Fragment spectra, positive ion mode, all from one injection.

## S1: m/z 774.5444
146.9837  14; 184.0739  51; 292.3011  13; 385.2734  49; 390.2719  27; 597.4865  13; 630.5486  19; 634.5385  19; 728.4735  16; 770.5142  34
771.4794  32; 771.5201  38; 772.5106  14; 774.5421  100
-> Tentative composition C45H77NO7P+. tR 13.6 min.

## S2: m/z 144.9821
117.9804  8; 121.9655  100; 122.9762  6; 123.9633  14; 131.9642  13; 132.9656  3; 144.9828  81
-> Reads as inorganic or metal-containing ion. tR 13.6 min.

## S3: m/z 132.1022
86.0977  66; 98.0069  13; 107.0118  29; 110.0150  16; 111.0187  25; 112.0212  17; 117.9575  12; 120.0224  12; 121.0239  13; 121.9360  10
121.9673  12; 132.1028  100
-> Composition C6H14NO2+; not identified further. tR 13.6 min.

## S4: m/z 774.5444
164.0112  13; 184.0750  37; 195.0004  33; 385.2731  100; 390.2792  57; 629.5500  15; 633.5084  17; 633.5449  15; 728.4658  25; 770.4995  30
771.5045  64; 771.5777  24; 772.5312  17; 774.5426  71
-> Tentative composition C45H77NO7P+. tR 13.6 min.

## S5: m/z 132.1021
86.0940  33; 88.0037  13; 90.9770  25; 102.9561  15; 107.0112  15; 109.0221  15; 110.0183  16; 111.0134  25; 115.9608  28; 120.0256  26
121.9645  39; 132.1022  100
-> Tentative composition C6H14NO2+. Much of the strong signal is not assigned to this ion. tR 13.6 min.

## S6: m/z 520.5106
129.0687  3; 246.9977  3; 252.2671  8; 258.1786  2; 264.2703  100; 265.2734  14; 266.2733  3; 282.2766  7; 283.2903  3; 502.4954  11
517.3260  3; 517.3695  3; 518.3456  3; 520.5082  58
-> Tentative composition C34H66NO2+. A better scan would help confirm this. tR 13.6 min.

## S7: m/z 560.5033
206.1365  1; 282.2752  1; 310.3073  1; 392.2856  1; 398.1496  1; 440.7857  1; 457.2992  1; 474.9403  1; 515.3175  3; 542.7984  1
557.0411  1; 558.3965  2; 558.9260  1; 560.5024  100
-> Composition C34H67NNaO3+; not identified further. This ion alone may not settle the call. tR 13.6 min.

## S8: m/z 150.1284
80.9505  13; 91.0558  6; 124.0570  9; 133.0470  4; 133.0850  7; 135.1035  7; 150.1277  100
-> Tentative composition C10H16N+. A better scan would help confirm this. tR 13.6 min.

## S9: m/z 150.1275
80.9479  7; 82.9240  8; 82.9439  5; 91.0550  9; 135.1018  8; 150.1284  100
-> Composition C10H16N+; not identified further. A better scan would help confirm this. tR 13.7 min.

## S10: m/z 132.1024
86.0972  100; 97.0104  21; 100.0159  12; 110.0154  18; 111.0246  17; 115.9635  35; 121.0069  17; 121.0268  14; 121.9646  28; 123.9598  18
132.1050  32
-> Composition C6H14NO2+; not identified further. A better scan would help confirm this. Much of the strong signal is not assigned to this ion. tR 13.8 min.

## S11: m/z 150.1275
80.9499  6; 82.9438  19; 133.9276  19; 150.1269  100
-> Composition C10H16N+; not identified further. A better scan would help confirm this. tR 13.8 min.

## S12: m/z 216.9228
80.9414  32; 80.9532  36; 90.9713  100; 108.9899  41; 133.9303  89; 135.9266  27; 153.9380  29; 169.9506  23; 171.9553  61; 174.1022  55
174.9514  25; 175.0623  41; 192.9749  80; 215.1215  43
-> Reads as inorganic or metal-containing ion. tR 13.9 min.

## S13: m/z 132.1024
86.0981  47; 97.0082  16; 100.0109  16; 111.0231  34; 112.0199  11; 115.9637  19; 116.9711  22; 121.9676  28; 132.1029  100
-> Composition C6H14NO2+; not identified further. tR 14.0 min.

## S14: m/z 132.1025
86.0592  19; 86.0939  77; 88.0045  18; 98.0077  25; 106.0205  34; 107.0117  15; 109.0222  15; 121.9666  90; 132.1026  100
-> Composition C6H14NO2+; not identified further. A better scan would help confirm this. tR 14.0 min.

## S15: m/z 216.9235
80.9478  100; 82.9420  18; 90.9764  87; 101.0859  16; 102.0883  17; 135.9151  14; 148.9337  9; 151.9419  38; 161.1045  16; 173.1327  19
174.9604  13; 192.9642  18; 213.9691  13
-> Likely salt cluster ion: C2O2ClF3Na3+. A better scan would help confirm this. tR 14.1 min.

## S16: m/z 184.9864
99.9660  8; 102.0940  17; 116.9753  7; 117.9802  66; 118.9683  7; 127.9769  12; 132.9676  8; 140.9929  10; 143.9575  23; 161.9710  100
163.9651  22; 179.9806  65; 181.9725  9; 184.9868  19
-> Reads as inorganic or metal-containing ion. tR 14.1 min.

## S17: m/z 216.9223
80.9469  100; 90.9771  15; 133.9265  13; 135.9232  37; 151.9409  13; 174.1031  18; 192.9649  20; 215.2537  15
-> Reads as inorganic or metal-containing ion. tR 14.1 min.

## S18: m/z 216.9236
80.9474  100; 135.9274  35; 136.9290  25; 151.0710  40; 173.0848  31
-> Reads as inorganic or metal-containing ion. tR 14.1 min.

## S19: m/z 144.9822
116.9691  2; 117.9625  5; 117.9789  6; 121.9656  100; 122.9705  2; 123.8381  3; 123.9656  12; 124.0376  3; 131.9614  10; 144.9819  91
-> Reads as inorganic or metal-containing ion. tR 14.1 min.

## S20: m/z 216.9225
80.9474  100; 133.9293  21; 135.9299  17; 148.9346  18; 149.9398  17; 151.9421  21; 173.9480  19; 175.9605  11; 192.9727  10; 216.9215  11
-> Reads as inorganic or metal-containing ion. tR 14.1 min.

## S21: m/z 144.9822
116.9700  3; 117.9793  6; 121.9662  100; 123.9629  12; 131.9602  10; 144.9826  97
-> Reads as inorganic or metal-containing ion. tR 14.1 min.

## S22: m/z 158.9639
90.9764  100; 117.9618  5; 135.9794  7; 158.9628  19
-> Reads as inorganic or metal-containing ion. tR 14.4 min.

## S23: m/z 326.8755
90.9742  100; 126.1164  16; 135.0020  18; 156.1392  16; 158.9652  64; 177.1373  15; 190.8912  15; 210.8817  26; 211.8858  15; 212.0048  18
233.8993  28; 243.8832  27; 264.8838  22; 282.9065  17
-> Reads as inorganic or metal-containing ion. tR 14.4 min.

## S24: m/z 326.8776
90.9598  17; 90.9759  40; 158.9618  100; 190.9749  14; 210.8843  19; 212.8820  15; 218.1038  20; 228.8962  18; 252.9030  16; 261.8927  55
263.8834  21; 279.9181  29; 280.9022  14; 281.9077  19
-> Reads as inorganic or metal-containing ion. tR 14.4 min.

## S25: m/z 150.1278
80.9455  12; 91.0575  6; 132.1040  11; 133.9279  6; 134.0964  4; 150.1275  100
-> Composition C10H16N+; not identified further. tR 14.4 min.

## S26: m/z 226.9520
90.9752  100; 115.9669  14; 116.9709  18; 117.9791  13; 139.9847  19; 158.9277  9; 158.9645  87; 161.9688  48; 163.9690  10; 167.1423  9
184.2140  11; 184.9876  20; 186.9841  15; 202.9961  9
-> Reads as inorganic or metal-containing ion. tR 14.5 min.

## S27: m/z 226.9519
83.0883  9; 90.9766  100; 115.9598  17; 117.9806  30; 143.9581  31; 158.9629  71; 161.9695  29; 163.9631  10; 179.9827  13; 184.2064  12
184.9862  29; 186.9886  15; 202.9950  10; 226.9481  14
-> Reads as inorganic or metal-containing ion. tR 14.6 min.

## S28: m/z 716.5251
117.0910  4; 137.1337  7; 184.0734  23 = C5H15NO4P+; 226.9530  4; 237.2180  3; 265.2540  3; 280.2668  5; 306.2910  5; 412.8552  4; 575.5044  100
576.5056  39; 577.5107  14; 713.4901  4; 716.5302  43
-> Composition C39H75NO8P+; not identified further. Class: Glycerophospholipids. A better scan would help confirm this. tR 14.6 min.

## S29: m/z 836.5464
158.9639  8; 184.0746  20 = C12H10NO+; 207.9980  14; 226.9533  28; 341.3065  11 = C24H39N+•; 385.2708  7 = C18H42O6P+; 463.2107  8; 651.5358  100 = C39H74NO4P+•; 652.5396  30; 653.5411  14
747.4938  13 = C43H72O8P+ (loss of C3H7NO2); 768.4957  8 = C45H71NO7P+ (loss of CH8O3); 834.5215  26; 836.5478  33 = C46H79NO10P+ (precursor)
-> A weak lead: PS 40:6, C46H78NO10P, [M+H]+. tR 14.6 min.

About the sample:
Source: Mus musculus
MS platform: maXis
Material: fetal intestine
Treatment: Streptococcus with saline
Data set: CalTech murine model autism study
Accession: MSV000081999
